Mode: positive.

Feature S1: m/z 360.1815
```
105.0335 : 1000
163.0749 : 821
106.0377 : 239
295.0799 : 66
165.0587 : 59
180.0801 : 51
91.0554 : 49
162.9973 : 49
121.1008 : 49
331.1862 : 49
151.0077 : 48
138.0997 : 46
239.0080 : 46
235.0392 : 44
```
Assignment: Ion formula probably C20H26NO5+. A better scan would help confirm this. Estimated probability 0.89. Elutes at 403 s.
Fragment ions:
180.0801 C13H10N+
163.0749 C10H11O2+
121.1008 C9H13+
105.0335 C7H5O+

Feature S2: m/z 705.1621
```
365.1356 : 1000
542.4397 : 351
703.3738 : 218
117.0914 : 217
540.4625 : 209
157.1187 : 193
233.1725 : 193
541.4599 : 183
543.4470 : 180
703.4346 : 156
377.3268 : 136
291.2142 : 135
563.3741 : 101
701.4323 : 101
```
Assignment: Fragments with one fitting formula: 117.0914 C6H13O2+. Formula: undetermined. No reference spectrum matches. Elutes at 555 s.

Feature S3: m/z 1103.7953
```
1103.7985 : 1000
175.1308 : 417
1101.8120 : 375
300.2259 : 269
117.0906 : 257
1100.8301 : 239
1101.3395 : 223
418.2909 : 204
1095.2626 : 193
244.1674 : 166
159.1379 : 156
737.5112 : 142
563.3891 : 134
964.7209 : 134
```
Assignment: Fragments with one fitting formula: 159.1379 C9H19O2+, 117.0906 C6H13O2+. Formula: undetermined. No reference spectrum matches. Elutes at 686 s.

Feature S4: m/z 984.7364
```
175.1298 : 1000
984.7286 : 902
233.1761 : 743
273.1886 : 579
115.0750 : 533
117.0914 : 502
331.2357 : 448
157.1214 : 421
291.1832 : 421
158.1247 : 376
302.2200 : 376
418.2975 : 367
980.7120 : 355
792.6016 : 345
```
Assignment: Fragments with one fitting formula: 117.0914 C6H13O2+, 115.0750 C6H11O2+. Formula: undetermined. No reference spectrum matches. Elutes at 724 s.

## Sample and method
Source: Homo sapiens
Instrument: maXis
Study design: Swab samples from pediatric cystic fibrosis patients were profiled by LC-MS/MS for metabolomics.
Method: maXis LC-MS/MS
Clinical group: pediatric cystic fibrosis
Title: Pediatric CF samples
